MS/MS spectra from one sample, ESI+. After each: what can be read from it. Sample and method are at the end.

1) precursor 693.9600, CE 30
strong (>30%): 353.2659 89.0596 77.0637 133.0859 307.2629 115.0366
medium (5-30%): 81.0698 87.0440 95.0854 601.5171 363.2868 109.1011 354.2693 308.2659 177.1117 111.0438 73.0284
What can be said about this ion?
By mass alone: 133.0859 C6H13O3+, 111.0438 C6H7O2+, 109.1011 C8H13+, 95.0854 C7H11+, 89.0596 C4H9O2+, 87.0440 C4H7O2+, 81.0698 C6H9+, 73.0284 C3H5O2+. Possible markers: 133.0859 (polyethylene glycol unit), 89.0596 (polyethylene glycol unit). The spectrum may be mixed. Elutes at 6.4 min.

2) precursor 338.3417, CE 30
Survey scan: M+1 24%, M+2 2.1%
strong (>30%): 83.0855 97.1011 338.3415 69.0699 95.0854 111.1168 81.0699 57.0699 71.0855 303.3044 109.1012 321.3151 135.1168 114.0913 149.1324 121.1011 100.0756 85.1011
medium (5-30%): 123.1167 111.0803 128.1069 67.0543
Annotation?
C22H44NO+; most likely C22H43NO as [M+H]+. No structure assigned. Elutes at 6.2 min.
Annotated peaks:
m/z 57.0699 C4H9+
m/z 67.0543 C5H7+
m/z 69.0699 C5H9+
m/z 71.0855 C5H11+
m/z 81.0699 C6H9+
m/z 83.0855 C6H11+
m/z 85.1011 C6H13+
m/z 95.0854 C7H11+
m/z 97.1011 C7H13+
m/z 100.0756 C5H10NO+
m/z 109.1012 C8H13+
m/z 111.0803 C7H11O+
m/z 111.1168 C8H15+
m/z 114.0913 C6H12NO+
m/z 121.1011 C9H13+
m/z 123.1167 C9H15+
m/z 128.1069 C7H14NO+
m/z 135.1168 C10H15+
m/z 149.1324 C11H17+
m/z 303.3044 C22H39+
m/z 321.3151 C22H41O+
m/z 338.3415 C22H44NO+ (precursor)

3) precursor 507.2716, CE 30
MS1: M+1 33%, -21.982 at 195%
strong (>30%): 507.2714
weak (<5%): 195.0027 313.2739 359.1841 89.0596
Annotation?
Ion formula C29H40NaO6+; adduct and structure open. Another ion of the same compound would help confirm this. Elutes at 6.3 min.

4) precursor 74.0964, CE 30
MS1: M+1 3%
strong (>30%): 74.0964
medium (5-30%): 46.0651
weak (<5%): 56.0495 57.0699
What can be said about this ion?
Ion formula C4H12N+; adduct and structure open. Class: Organonitrogen compounds. Elutes at 6.4 min.
Annotated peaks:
m/z 46.0651 C2H8N+
m/z 57.0699 C4H9+
m/z 74.0964 C4H12N+ (precursor)

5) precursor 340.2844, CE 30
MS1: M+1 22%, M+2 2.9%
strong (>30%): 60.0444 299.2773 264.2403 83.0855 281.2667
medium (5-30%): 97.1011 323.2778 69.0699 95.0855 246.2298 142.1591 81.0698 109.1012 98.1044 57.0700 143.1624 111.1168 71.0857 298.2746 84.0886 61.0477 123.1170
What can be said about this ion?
C20H38NO3+; most likely C20H37NO3 as [M+H]+. No structure assigned. Elutes at 6.3 min.
Annotated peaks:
m/z 57.0700 C4H9+
m/z 60.0444 C2H6NO+
m/z 69.0699 C5H9+
m/z 71.0857 C5H11+
m/z 81.0698 C6H9+
m/z 83.0855 C6H11+
m/z 95.0855 C7H11+
m/z 97.1011 C7H13+
m/z 109.1012 C8H13+
m/z 111.1168 C8H15+
m/z 123.1170 C9H15+
m/z 142.1591 C9H20N+
m/z 298.2746 C18H36NO2+

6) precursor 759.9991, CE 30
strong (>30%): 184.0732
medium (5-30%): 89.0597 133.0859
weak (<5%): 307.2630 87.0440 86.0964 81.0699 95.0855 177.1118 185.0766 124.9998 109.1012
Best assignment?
By mass alone: 133.0859 C6H13O3+, 89.0597 C4H9O2+. The spectrum may be mixed. Elutes at 6.2 min.

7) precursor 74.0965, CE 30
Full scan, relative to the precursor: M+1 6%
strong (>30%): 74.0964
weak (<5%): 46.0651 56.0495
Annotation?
Ion formula C4H12N+; adduct and structure open. Class: Organonitrogen compounds. Elutes at 6.3 min.
Annotated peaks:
m/z 46.0651 C2H8N+
m/z 74.0964 C4H12N+ (precursor)

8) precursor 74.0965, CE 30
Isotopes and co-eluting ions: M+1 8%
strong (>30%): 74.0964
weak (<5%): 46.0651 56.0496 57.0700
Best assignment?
Ion formula C4H12N+; adduct and structure open. Elutes at 6.2 min.
Annotated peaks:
m/z 46.0651 C2H8N+
m/z 57.0700 C4H9+
m/z 74.0964 C4H12N+ (precursor)

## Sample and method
Sample origin: Lacticaseibacillus casei
Instrument: Thermo Orbitrap Exploris 120
Genotype: wild type
Method: positive ion mode, reversed phase
Medium: MRS
Time: 2 hours
Material: bacterial cells
Dose: 1.5 mM
Treatment: hydrogen peroxide oxidative stress
Data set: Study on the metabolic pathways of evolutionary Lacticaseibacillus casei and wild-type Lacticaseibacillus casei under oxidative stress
